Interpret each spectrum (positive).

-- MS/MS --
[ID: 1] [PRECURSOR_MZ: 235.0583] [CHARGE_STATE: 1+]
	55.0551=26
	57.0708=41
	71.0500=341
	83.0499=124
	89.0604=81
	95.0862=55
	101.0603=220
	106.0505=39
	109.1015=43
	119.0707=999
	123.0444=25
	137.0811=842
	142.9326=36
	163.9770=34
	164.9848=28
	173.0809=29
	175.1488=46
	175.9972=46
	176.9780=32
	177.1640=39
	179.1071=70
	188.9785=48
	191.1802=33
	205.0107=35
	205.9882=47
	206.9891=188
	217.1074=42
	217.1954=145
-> Mass differences fit H3PO4 to 137.0811. By mass alone: 101.0603 C5H9O2+, 95.0862 C7H11+, 89.0604 C4H9O2+, 83.0499 C5H7O+, 71.0500 C4H7O+. Formula candidates: C7H16KO6+ 0.11. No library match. RT = 0.4 min

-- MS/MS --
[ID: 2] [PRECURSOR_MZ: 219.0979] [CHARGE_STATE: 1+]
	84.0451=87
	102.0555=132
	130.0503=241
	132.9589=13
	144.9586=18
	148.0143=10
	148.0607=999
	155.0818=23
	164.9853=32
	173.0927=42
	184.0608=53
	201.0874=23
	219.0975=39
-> Likely Alanine glutamate, CC(N)C(=O)NC(CCC(=O)O)C(=O)O or a close isomer (C8H14N2O5, [M+H]+). Class: Carboxylic acids and derivatives. (p = 0.81). RT = 0.2 min.
Ranked candidates for C8H14N2O5 [M+H]+: 0.81 Alanine glutamate, CC(N)C(=O)NC(CCC(=O)O)C(=O)O; 0.19 not listed
Peaks: 84.0451: C4H6NO+ loss of C4H9NO4; 102.0555: C4H8NO2+ loss of C4H7NO3; 130.0503: C5H8NO3+ loss of C3H7NO2; 148.0607: C5H10NO4+ loss of C3H5NO; 173.0927: C7H13N2O3+ loss of CH2O2; 184.0608: C8H10NO4+ loss of H2O + NH3; 219.0975: C8H15N2O5+ precursor

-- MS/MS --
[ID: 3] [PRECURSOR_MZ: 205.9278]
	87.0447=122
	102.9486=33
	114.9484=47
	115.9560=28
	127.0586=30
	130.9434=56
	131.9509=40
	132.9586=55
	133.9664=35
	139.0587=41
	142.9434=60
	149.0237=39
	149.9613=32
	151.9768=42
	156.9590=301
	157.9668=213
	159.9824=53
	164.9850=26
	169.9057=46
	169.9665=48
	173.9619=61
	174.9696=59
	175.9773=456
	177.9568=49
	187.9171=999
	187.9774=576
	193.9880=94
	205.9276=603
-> Likely inorganic or metal-containing ion. (p = 0.80). RT = 0.4 min

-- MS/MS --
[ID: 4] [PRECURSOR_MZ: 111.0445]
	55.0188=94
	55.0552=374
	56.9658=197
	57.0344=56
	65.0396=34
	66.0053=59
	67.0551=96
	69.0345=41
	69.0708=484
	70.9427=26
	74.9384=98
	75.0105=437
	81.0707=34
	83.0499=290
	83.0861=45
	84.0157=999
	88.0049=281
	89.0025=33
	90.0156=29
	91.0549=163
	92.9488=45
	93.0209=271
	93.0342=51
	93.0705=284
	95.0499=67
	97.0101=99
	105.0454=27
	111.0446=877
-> Best ion formula, uncertain: C6H7O2+. A better scan would help confirm this. Some main peaks are unassigned, so the spectrum may be mixed. RT = 0.7 min

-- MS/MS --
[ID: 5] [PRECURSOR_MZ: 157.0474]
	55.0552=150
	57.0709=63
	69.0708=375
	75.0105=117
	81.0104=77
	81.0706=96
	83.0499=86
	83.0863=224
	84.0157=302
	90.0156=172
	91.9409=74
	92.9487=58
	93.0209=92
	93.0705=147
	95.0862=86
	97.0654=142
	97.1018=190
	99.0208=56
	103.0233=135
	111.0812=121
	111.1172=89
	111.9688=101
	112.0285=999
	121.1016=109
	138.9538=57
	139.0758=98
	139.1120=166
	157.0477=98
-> By mass alone: 57.0709 C4H9+, 55.0552 C4H7+. No formula scored well. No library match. RT = 0.4 min

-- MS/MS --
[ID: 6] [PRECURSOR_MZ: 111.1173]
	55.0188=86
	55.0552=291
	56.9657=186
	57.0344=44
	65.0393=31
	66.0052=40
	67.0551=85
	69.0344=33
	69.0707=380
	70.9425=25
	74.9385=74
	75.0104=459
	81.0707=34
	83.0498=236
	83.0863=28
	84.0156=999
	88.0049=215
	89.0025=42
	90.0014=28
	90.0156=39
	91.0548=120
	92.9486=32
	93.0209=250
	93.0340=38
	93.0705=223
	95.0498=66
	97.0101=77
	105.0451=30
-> Best ion formula, uncertain: C8H15+. Some main peaks are unassigned, so the spectrum may be mixed. RT = 0.9 min

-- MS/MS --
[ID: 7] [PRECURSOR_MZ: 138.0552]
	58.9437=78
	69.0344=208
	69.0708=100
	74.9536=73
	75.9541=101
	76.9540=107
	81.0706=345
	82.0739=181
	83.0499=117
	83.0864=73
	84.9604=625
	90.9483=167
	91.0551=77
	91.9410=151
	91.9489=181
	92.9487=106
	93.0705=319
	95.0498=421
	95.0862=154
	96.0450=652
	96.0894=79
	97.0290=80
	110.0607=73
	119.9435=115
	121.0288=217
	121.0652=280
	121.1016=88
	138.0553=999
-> The ion is C7H8NO2+. Some main peaks are unassigned, so the spectrum may be mixed. RT = 0.3 min

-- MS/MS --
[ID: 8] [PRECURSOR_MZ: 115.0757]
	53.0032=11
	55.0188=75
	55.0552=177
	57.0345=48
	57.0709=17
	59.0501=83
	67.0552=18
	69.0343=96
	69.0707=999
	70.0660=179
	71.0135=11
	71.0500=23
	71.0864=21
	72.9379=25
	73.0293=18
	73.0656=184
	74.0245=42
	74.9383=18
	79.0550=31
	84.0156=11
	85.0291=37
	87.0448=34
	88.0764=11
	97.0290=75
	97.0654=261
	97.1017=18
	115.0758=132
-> Mass differences fit H2O to 97.0654, C2H2O to 73.0656, CH2O2 to 69.0707, C2H4O2 to 55.0552. By mass alone: 97.0654 C6H9O+, 73.0656 C4H9O+, 70.0660 C4H8N+, 69.0707 C5H9+, 69.0343 C4H5O+, 59.0501 C3H7O+, 55.0552 C4H7+, 55.0188 C3H3O+. Possible markers: 70.0660 (proline immonium). No formula scored well. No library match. RT = 0.1 min

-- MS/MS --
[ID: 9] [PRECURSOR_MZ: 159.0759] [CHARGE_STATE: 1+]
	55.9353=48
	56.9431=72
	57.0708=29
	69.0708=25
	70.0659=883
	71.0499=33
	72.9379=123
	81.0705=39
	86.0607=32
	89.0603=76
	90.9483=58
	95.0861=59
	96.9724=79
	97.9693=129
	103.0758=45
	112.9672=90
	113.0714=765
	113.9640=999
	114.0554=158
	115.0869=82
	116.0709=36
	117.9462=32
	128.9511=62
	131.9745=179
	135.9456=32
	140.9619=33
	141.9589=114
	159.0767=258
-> Best ion formula, uncertain: C6H11N2O3+. (p = 0.62). RT = 0.0 min.
Peaks: 70.0659: C4H8N+ loss of C2H3NO3; 89.0603: C4H9O2+ loss of C2H2N2O; 103.0758: C5H11O2+ loss of CN2O; 113.0714: C5H9N2O+ loss of CH2O2; 114.0554: C5H8NO2+ loss of CH3NO; 115.0869: C5H11N2O+ loss of CO2; 159.0767: C6H11N2O3+ precursor

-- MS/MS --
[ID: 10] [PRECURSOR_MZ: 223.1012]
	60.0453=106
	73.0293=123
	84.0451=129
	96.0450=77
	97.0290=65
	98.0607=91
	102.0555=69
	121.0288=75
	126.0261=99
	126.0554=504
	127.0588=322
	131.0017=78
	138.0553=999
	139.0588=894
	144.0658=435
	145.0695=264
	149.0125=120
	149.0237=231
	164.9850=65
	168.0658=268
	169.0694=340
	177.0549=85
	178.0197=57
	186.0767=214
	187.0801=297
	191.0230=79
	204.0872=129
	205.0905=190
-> Likely N-acetylglucosamine, CC(=O)NC1C(O)OC(CO)C(O)C1O or a close isomer (C8H15NO6, [M+H]+). Class: Organooxygen compounds. What was isolated is the M+1 isotope of that ion. (p = 0.71). RT = 0.2 min

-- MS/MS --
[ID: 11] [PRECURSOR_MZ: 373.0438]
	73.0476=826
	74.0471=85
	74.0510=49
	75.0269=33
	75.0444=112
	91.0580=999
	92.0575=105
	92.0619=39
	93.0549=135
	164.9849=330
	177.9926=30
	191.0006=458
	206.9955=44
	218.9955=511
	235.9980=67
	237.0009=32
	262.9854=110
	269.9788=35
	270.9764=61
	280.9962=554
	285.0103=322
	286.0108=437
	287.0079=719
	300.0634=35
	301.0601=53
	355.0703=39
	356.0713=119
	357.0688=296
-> By mass alone: 93.0549 C3H9O3+, 75.0444 C3H7O2+. No formula scored well. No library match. RT = 0.8 min

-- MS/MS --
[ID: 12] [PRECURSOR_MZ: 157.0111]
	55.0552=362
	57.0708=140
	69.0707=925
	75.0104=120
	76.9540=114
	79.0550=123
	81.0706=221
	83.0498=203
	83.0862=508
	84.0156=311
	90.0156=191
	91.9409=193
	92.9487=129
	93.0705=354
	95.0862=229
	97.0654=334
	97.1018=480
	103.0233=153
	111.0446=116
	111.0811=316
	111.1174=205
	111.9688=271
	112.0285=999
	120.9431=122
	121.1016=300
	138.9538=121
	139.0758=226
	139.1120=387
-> No formula scored well. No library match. RT = 0.8 min

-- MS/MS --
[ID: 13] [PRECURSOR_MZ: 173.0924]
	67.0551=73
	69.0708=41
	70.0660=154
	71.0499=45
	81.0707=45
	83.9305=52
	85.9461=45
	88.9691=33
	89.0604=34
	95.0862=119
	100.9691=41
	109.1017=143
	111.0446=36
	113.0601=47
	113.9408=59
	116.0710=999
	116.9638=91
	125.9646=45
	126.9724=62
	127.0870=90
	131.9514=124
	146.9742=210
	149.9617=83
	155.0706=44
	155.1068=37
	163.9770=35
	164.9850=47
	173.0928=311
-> [M+H]+ of C7H12N2O3; a weak lead is Glycyl-L-proline, NCC(=O)N1CCCC1C(=O)O or something close to it. Class: Carboxylic acids and derivatives. (p = 0.65). RT = 0.3 min.
Ranked candidates for C7H12N2O3 [M+H]+: 0.65 Glycyl-L-proline, NCC(=O)N1CCCC1C(=O)O; 0.35 not listed
Peaks: 67.0551: C5H7+ loss of C2H6N2O3; 69.0708: C5H9+ loss of C2H4N2O3; 70.0660: C4H8N+ loss of C3H5NO3; 71.0499: C4H7O+ loss of C3H6N2O2; 81.0707: C6H9+ loss of CH4N2O3; 113.0601: C6H9O2+ loss of CH4N2O; 116.0710: C5H10NO2+ loss of C2H3NO; 127.0870: C6H11N2O+ loss of CH2O2; 173.0928: C7H13N2O3+ precursor

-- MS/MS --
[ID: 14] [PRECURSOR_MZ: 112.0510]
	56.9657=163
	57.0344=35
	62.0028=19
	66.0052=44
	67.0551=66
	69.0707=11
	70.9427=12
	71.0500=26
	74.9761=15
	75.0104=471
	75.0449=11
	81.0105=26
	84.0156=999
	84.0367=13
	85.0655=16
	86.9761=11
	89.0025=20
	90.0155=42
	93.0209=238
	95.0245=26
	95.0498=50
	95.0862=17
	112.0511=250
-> Likely formula C4H5N3O ([M+H]+, ion C4H6N3O+). Some main peaks are unassigned, so the spectrum may be mixed. RT = 0.4 min

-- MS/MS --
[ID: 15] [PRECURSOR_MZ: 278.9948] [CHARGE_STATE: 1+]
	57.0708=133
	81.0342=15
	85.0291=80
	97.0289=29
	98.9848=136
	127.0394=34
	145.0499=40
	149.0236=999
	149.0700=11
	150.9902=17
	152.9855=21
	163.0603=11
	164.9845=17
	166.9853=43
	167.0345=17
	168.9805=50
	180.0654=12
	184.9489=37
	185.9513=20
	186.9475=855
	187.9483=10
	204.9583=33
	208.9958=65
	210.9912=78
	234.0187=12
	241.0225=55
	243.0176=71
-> By mass alone: 57.0708 C4H9+. Formula candidates: C6H8N4O5PS+ 0.09. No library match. RT = 0.3 min

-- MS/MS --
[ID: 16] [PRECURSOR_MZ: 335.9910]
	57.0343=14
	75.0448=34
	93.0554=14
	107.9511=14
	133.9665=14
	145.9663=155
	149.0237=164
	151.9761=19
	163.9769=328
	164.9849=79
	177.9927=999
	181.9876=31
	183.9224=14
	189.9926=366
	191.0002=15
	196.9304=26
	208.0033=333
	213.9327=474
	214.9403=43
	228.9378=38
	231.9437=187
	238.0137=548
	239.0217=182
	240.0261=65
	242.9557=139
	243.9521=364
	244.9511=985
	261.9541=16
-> Likely inorganic or metal-containing ion. (p = 0.80). RT = 1.0 min

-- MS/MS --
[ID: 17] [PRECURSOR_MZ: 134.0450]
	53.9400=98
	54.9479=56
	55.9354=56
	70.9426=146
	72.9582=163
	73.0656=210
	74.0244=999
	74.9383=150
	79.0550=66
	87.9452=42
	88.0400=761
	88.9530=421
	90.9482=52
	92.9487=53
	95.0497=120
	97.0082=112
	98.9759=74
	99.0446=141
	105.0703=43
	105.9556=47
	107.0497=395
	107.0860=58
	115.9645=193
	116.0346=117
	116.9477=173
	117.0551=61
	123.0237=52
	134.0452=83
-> [M+H]+ of C4H7NO4, probably Aspartic acid, NC(CC(=O)O)C(=O)O. Some main peaks are unassigned, so the spectrum may be mixed. RT = 0.6 min

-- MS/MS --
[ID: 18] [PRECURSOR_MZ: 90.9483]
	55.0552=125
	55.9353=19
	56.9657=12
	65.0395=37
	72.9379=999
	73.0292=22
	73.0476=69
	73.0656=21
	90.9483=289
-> Mass differences fit H2O to 72.9379. No formula scored well. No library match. RT = 0.7 min

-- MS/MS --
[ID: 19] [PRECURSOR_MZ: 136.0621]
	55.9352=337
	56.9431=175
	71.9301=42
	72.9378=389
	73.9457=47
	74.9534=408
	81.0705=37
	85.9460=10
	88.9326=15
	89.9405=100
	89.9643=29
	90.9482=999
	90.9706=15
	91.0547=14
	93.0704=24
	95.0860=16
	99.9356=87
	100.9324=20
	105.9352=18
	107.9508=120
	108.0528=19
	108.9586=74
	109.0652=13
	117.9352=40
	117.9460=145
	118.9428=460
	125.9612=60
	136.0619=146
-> Best ion formula, uncertain: C5H6N5+. Some main peaks are unassigned, so the spectrum may be mixed. RT = 0.8 min

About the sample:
Organism or sample type: Mus musculus
Acquired on: Q-Exactive
Study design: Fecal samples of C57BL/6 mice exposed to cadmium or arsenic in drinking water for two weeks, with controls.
Time: 2 weeks exposure
Method: nanoLC Q-Exactive positive DDA
Strain: C57BL/6
Medium: drinking water
Material: feces
Dataset: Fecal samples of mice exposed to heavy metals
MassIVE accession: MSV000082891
